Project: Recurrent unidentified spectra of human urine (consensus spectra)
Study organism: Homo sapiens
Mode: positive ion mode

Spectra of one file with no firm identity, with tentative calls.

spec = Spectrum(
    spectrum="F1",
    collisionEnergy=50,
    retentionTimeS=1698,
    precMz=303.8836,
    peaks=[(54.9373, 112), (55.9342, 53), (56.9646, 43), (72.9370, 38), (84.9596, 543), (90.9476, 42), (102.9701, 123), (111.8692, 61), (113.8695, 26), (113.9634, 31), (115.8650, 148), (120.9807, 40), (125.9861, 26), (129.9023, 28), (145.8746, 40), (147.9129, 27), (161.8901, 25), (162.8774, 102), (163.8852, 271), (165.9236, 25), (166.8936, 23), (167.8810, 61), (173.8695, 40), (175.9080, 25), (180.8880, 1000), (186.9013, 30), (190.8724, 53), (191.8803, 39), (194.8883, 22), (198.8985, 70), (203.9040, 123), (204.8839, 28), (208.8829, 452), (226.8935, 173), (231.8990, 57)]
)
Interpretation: Reads as inorganic or metal-containing ion.

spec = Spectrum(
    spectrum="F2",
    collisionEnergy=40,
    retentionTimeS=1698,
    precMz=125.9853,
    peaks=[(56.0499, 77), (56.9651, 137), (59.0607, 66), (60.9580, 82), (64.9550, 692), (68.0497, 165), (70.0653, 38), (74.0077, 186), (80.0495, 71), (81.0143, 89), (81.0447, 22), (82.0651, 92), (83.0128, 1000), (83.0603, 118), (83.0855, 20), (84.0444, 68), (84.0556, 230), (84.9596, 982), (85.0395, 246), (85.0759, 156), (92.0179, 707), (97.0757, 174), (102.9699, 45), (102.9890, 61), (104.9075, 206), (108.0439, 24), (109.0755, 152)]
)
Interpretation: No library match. Formula: undetermined.

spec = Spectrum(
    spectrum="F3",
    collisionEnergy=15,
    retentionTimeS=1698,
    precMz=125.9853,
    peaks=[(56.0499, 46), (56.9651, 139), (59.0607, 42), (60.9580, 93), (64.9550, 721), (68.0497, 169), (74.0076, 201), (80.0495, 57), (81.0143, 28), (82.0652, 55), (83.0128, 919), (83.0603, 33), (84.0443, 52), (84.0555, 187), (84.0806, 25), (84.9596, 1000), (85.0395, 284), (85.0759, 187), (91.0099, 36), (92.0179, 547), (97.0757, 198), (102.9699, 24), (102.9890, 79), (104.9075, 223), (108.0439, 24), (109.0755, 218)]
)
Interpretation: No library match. Formula: undetermined.

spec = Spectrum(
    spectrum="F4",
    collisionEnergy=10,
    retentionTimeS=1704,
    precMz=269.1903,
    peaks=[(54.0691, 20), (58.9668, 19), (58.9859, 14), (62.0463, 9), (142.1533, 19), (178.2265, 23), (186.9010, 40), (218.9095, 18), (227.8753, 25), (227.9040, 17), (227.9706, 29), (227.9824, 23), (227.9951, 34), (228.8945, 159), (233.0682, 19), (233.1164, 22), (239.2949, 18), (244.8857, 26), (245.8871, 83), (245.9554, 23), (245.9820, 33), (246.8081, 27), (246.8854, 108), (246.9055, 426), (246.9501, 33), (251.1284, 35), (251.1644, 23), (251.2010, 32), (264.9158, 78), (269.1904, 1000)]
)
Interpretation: Ion formula probably C19H25O+. May be an in-source fragment.

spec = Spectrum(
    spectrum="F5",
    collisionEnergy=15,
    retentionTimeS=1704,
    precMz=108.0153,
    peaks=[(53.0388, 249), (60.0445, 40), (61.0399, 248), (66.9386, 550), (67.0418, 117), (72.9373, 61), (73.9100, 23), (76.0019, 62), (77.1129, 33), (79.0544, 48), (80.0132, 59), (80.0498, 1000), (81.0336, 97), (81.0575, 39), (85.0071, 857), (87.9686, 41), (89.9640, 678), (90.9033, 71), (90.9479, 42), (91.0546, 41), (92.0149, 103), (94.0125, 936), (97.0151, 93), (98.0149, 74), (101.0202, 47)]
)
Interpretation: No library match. Formula: undetermined.

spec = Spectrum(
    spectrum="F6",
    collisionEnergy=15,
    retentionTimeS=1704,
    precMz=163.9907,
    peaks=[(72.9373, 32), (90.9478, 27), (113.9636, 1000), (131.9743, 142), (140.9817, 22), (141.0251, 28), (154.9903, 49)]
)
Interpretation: Reads as inorganic or metal-containing ion.

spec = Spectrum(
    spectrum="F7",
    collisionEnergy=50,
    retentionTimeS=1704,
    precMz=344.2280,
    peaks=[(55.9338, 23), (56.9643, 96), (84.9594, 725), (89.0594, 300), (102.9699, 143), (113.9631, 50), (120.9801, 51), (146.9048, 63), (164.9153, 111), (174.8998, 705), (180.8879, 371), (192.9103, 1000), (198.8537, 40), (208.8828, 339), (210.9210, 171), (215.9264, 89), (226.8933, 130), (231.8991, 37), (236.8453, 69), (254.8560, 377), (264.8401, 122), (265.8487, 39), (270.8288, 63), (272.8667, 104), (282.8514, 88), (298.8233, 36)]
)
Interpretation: Ion formula probably C14H34NO8+. This scan alone may not settle the call. Much of the strong signal is not assigned to this ion.

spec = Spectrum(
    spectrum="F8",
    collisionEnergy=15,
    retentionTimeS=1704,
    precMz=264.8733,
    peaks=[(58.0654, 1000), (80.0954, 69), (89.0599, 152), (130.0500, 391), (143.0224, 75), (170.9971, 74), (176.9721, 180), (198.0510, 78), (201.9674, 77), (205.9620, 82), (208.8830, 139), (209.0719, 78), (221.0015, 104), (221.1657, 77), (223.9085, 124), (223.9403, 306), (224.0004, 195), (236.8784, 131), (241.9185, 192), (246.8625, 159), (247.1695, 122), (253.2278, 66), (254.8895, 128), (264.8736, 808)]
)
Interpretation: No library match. Formula: undetermined. Neutral losses: H2O to 246.8625, CO to 236.8784. Small ions: 58.0654 C3H8N+.

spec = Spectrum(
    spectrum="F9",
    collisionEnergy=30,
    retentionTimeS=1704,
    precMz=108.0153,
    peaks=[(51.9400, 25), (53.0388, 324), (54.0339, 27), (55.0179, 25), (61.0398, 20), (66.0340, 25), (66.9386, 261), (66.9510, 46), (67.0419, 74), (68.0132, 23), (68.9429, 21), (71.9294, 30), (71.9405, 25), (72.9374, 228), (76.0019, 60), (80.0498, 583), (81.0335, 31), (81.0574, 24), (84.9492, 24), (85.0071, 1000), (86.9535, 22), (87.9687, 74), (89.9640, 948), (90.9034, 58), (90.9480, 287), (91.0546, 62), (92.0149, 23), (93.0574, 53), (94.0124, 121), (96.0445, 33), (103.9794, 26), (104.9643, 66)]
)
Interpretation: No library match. Formula: undetermined.

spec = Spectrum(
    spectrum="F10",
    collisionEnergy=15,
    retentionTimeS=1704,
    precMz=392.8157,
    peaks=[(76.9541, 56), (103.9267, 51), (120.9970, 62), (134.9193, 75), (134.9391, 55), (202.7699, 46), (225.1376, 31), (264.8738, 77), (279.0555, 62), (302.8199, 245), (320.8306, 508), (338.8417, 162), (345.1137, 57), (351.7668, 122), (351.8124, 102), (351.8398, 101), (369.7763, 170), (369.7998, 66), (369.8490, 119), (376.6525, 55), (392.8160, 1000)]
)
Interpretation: Reads as inorganic or metal-containing ion.

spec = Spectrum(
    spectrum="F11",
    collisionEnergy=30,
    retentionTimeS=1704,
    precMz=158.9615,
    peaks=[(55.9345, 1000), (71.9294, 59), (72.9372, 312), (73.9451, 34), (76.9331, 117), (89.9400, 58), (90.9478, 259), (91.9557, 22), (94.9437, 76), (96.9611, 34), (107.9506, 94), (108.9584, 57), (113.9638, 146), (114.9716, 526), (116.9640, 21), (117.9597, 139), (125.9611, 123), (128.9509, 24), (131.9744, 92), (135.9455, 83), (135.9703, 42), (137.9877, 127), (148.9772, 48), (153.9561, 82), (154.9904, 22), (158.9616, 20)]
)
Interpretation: Reads as inorganic or metal-containing ion.

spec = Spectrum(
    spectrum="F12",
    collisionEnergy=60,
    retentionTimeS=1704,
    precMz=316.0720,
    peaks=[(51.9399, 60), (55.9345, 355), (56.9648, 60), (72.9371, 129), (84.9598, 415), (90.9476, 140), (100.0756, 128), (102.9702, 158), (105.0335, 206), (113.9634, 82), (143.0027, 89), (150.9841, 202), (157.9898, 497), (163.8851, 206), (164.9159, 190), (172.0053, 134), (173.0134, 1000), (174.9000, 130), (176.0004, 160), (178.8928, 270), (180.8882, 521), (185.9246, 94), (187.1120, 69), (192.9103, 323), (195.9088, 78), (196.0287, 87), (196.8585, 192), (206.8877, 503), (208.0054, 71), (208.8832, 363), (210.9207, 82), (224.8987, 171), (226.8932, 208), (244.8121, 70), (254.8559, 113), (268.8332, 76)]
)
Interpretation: Reads as metal adduct ion.

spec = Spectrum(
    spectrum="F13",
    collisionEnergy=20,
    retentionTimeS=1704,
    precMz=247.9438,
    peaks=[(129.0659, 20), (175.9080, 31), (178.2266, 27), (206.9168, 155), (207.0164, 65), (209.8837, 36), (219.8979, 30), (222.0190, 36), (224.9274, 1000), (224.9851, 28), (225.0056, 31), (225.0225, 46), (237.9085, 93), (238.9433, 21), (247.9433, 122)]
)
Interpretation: Reads as inorganic or metal-containing ion.

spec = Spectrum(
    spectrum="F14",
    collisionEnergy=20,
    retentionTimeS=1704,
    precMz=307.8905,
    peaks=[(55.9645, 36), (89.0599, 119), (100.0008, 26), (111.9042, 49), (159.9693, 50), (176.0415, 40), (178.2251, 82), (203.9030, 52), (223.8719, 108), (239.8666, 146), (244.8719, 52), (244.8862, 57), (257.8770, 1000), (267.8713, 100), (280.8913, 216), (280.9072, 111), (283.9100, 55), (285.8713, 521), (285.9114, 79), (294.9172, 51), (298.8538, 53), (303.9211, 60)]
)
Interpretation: Reads as inorganic or metal-containing ion.

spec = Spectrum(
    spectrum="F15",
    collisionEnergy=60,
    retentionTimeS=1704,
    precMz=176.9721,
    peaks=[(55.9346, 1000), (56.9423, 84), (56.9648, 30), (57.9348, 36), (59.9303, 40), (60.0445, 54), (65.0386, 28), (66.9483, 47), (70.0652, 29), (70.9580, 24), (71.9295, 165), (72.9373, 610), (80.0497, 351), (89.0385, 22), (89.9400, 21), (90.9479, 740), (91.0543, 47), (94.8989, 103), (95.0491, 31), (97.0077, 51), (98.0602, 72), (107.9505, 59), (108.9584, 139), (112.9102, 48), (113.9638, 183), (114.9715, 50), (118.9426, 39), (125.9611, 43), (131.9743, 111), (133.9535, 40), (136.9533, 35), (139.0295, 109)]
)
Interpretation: Reads as inorganic or metal-containing ion.

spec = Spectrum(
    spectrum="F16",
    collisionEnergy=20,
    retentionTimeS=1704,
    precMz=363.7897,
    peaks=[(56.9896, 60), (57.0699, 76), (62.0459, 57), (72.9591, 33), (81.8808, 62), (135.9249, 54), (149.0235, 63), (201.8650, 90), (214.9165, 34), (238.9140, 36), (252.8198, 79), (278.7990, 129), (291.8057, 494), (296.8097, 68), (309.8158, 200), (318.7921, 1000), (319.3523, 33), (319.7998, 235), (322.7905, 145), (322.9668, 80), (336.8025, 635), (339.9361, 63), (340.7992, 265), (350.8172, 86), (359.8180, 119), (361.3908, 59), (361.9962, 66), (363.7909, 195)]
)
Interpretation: Reads as inorganic or metal-containing ion.
